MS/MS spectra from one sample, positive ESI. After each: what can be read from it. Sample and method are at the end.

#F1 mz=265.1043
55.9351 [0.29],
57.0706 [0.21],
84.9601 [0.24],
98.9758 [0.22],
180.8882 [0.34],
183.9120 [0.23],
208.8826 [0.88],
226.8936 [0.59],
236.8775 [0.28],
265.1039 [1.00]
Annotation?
Fragments with one fitting formula: 57.0706 C4H9+. RT = 39 s

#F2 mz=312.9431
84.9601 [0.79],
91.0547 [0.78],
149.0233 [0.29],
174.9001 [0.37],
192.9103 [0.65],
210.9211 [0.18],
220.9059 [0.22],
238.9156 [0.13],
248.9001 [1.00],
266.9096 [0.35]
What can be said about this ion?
Reads as inorganic or metal-containing ion. Confidence 0.80. RT = 40 s

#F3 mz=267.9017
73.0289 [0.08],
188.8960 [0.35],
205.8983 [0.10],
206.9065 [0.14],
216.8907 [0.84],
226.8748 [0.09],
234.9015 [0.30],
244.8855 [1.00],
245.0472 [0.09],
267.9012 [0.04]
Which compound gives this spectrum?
Reads as inorganic or metal-containing ion. Confidence 0.80. RT = 45 s

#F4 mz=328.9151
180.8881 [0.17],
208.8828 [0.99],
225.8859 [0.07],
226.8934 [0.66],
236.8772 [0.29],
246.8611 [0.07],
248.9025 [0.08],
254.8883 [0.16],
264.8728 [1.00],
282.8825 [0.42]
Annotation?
Reads as inorganic or metal-containing ion. Confidence 0.80. RT = 103 s

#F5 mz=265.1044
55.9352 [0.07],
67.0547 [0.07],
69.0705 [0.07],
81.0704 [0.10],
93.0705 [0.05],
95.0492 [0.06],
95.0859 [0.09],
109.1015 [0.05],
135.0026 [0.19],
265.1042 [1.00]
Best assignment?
Fragments with one fitting formula: 109.1015 C8H13+, 95.0859 C7H11+, 93.0705 C7H9+, 81.0704 C6H9+, 69.0705 C5H9+, 67.0547 C5H7+. RT = 235 s

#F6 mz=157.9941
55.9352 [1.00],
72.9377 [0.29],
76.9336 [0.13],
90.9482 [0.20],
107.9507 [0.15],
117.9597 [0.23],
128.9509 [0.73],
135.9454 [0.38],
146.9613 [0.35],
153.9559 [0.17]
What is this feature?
Reads as inorganic or metal-containing ion. Confidence 0.80. RT = 240 s

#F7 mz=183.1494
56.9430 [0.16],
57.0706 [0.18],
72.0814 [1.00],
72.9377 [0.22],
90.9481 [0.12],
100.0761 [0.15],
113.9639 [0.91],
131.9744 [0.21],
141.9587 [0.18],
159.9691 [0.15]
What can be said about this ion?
C10H19N2O+; most likely C10H18N2O as [M+H]+. No structure assigned. Some main peaks are unassigned, so the spectrum may be mixed. RT = 245 s

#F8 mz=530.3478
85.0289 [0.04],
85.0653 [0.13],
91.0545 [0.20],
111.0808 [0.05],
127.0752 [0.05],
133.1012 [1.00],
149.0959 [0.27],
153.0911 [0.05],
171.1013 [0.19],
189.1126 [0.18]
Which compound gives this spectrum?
C31H48NO6+; most likely C31H44O6 as [M+NH4]+. No structure assigned. Confidence 0.90. RT = 465 s.
Peak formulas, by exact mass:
- 85.0289 C4H5O2+
- 85.0653 C5H9O+
- 91.0545 C7H7+
- 111.0808 C7H11O+
- 127.0752 C7H11O2+
- 133.1012 C10H13+
- 149.0959 C10H13O+
- 153.0911 C9H13O2+
- 171.1013 C9H15O3+
- 189.1126 C9H17O4+

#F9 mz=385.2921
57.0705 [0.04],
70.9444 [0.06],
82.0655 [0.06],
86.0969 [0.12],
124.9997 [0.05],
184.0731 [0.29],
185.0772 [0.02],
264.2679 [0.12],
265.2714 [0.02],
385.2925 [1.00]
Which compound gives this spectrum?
Fragments with one fitting formula: 86.0969 C5H12N+, 82.0655 C5H8N+, 57.0705 C4H9+. RT = 571 s

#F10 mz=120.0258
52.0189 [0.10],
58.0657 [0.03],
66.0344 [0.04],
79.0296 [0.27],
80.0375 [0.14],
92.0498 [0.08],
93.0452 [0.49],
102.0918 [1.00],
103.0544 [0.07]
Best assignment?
Unassigned. RT = 588 s

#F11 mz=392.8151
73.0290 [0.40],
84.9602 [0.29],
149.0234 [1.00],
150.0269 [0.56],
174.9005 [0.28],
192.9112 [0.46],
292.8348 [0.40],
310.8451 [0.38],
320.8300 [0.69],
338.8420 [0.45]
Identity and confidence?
Reads as inorganic or metal-containing ion. Confidence 0.80. RT = 747 s

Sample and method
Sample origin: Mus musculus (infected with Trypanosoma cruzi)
MS platform: Q Exactive
Treatment: carnitine
Extract: methanol (100%)
Material: blood plasma
Latitude and longitude as deposited: 35.19 N, 97.44 W
Health: chronic Chagas disease
Method: polar C18, positive mode, Q Exactive
Study: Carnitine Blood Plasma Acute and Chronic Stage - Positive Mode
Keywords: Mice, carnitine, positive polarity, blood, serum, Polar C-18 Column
